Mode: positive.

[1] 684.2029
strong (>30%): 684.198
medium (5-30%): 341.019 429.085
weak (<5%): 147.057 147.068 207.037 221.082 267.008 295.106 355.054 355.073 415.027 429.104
Reads as siloxane background ion. Observed at 8.1 min.

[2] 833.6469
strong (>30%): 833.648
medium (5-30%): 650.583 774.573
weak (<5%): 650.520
Neutral losses: C3H9N to 774.573. Probably SM 42:3;O2, C47H91N2O6P, as [M+Na]+. Observed at 7.4 min.

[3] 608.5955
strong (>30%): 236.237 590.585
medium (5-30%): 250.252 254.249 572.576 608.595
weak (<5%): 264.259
Neutral losses: H2O to 590.585, 2 H2O to 572.576. Peaks explained: 590.585 C39H76NO2+, 236.237 C16H30N+. Tentatively the lipid Cer 39:1;O2 (C39H77NO3, [M+H]+). Observed at 8.2 min.

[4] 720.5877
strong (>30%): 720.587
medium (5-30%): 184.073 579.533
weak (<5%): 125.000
Fragment formulas: 579.533 C37H71O4+, 184.073 C5H15NO4P+. Probably PC O-32:0, C40H82NO7P, as [M+H]+. Observed at 7.1 min.

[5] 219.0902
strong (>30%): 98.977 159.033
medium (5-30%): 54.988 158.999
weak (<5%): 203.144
Reads as metal adduct ion. Observed at 7.6 min.

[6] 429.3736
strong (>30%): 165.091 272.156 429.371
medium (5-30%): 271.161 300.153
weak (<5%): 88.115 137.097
Tentative composition C29H49O2+. This scan alone may not settle the call. Observed at 7.5 min.

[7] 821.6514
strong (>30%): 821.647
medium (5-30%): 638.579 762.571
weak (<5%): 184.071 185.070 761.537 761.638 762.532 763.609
Ion formula C46H91N2NaO6P+; adduct and structure open. Observed at 7.7 min.

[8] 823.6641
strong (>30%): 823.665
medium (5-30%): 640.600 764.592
Neutral losses: C3H9N to 764.592. [M+Na]+ of SM 41:1;O2, C46H93N2O6P. Observed at 8.1 min.

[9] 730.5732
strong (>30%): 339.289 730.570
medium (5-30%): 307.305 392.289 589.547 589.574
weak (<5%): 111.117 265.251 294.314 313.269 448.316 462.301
Main product ions: 462.301 C23H45NO6P+, 339.289 C21H39O3+, 265.251 C18H33O+. Tentatively the lipid PE O-36:2 (C41H80NO7P, [M+H]+). Observed at 7.7 min.

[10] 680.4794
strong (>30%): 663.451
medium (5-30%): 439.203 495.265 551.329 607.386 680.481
Neutral losses: NH3 to 663.451. Likely Tris(2,4-di-tert-butylphenyl)phosphate, CC(C)(C)c1ccc(OP(=O)(Oc2ccc(C(C)(C)C)cc2C(C)(C)C)Oc2ccc(C(C)(C)C)cc2C(C)(C)C)c(C(C)(C)C)c1 or a close isomer (C42H63O4P, [M+NH4]+). Observed at 7.5 min.
Candidates for C42H63O4P [M+NH4]+, with the chance of each: 44% Tris(2,4-di-tert-butylphenyl)phosphate, CC(C)(C)c1ccc(OP(=O)(Oc2ccc(C(C)(C)C)cc2C(C)(C)C)Oc2ccc(C(C)(C)C)cc2C(C)(C)C)c(C(C)(C)C)c1; 4% tris(3,5-ditert-butylphenyl) phosphate, CC(C)(C)c1cc(OP(=O)(Oc2cc(C(C)(C)C)cc(C(C)(C)C)c2)Oc2cc(C(C)(C)C)cc(C(C)(C)C)c2)cc(C(C)(C)C)c1; 52% other

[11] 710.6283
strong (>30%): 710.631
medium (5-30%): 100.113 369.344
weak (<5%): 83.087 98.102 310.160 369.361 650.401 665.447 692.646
Tentative composition C43H84NO6+. Observed at 8.3 min.

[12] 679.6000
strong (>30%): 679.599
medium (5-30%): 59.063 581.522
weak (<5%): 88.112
Tentative composition C41H79N2O5+. Another ion of the same compound would help confirm this. Observed at 8.0 min.

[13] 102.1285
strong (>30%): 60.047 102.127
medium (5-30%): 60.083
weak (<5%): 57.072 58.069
Tentative composition C6H16N+. Observed at 7.6 min.

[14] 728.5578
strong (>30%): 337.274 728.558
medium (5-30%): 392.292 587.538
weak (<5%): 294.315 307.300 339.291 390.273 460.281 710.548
Neutral losses: C2H8NO4P to 587.538. Tentatively the lipid PE O-36:3 (C41H78NO7P, [M+H]+). Observed at 7.3 min.

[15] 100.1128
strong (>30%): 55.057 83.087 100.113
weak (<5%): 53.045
Neutral losses: NH3 to 83.087. Ion formula C6H14N+; adduct and structure open. Observed at 7.6 min.

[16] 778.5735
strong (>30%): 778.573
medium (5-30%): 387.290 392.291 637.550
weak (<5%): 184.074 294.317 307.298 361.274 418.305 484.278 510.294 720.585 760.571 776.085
Tentatively the lipid PE O-40:6 (C45H80NO7P, [M+H]+). Observed at 7.4 min.

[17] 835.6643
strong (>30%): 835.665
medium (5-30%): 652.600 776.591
Neutral losses: C3H9N to 776.591. [M+Na]+ of SM 42:2;O2, C47H93N2O6P. Observed at 7.8 min.

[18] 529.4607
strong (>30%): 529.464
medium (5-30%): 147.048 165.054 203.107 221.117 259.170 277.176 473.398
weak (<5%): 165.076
Neutral losses: C4H8 to 473.398. [M+H]+ of C35H60O3; a weak lead is CCCCCCCCCCCCCCCCCCOC(=O)C=Cc1cc(C(C)(C)C)c(O)c(C(C)(C)C)c1 or something close to it. Observed at 8.3 min.
Candidates for C35H60O3 [M+H]+, with the chance of each: 67% CCCCCCCCCCCCCCCCCCOC(=O)C=Cc1cc(C(C)(C)C)c(O)c(C(C)(C)C)c1; 33% other

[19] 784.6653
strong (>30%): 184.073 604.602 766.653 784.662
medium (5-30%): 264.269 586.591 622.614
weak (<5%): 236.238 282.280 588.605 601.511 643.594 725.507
Neutral losses: H2O to 766.653, C6H12O6 to 604.602. Formula: undetermined. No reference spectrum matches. Observed at 7.9 min.

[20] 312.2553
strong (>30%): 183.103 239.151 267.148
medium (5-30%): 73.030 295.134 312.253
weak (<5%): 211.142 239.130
Ion formula C18H34NO3+; adduct and structure open. Observed at 7.0 min.

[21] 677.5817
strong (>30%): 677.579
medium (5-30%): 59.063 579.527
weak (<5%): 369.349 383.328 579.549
Ion formula C41H77N2O5+; adduct and structure open. Another ion of the same compound would help confirm this. Observed at 7.7 min.

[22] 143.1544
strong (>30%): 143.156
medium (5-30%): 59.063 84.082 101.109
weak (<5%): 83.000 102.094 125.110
Tentative composition C8H19N2+. Another ion of the same compound would help confirm this. Observed at 7.6 min.

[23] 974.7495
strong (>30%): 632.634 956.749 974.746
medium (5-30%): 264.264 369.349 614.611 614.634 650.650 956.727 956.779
Formula: undetermined. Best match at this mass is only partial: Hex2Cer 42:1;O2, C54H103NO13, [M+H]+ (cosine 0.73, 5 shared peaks). Observed at 8.1 min.

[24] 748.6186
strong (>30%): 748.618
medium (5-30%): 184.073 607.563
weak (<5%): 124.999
Tentatively the lipid PC O-34:0 (C42H86NO7P, [M+H]+). Observed at 7.8 min.

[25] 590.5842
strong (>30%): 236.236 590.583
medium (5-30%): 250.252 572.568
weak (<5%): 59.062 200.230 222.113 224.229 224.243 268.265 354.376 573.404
Ion formula C39H76NO2+; adduct and structure open. This scan alone may not settle the call. Observed at 8.2 min.

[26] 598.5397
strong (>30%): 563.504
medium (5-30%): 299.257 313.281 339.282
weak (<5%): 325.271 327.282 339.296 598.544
Neutral losses: H2O + NH3 to 563.504. Likely formula C36H68O5 ([M+NH4]+, ion C36H72NO5+). This scan alone may not settle the call. Observed at 7.7 min.

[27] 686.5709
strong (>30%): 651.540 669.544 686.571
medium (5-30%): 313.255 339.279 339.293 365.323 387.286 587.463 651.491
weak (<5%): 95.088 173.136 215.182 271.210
Neutral losses: NH3 to 669.544. Likely formula C43H72O5 ([M+NH4]+, ion C43H76NO5+). This scan alone may not settle the call. Observed at 7.7 min.

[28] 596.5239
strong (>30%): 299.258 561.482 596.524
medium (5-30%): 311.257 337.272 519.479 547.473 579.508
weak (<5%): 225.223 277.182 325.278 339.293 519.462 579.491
Ion formula C36H70NO5+; adduct and structure open. Observed at 7.3 min.

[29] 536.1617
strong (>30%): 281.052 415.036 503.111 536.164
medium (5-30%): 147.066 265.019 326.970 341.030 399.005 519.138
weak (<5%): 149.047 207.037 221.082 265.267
Reads as siloxane background ion. Observed at 6.9 min.

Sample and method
Run type: pooled QC
Method: QTOF positive mode
Title: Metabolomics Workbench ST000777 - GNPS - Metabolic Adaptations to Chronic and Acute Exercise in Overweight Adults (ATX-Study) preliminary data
Tags: Metabolomics Workbench, ST000777, MS analysis
Repository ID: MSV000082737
